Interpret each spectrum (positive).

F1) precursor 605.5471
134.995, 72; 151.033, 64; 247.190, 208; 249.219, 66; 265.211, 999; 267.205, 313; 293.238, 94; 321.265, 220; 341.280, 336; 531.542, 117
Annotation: Tentative composition C39H73O4+. A better scan would help confirm this. Eluted at 3811 s.

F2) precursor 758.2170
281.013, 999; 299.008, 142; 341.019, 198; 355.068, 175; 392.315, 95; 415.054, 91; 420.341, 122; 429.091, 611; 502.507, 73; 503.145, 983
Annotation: Reads as siloxane background ion. A better scan would help confirm this. (p = 0.93). Eluted at 3825 s.

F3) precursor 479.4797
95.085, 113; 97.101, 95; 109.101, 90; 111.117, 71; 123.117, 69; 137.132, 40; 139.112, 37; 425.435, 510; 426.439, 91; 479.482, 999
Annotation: Tentative composition C32H63O2+. (p = 0.79). Eluted at 3828 s.
Peak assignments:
- 479.482 C32H63O2+ precursor
- 425.435 C28H57O2+ loss of C4H6
- 139.112 C9H15O+
- 137.132 C10H17+
- 123.117 C9H15+
- 111.117 C8H15+
- 109.101 C8H13+
- 97.101 C7H13+
- 95.085 C7H11+
Ranked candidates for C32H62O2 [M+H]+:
- [(Z)-pentadec-5-enyl] heptadecanoate, CCCCCCCCCC=CCCCCOC(=O)CCCCCCCCCCCCCCCC, p=4%
- Oleyl myristate, CCCCCCCCC=CCCCCCCCCOC(=O)CCCCCCCCCCCCC, p=3%
- other, p=93%

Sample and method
Source: Homo sapiens
Acquired on: LTQ Orbitrap Velos
Treatment: MERS-CoV expressing RFP infection
Material: Calu-3 2B4 cells
Time: 12 hours
Method: lipidomics, positive mode
Data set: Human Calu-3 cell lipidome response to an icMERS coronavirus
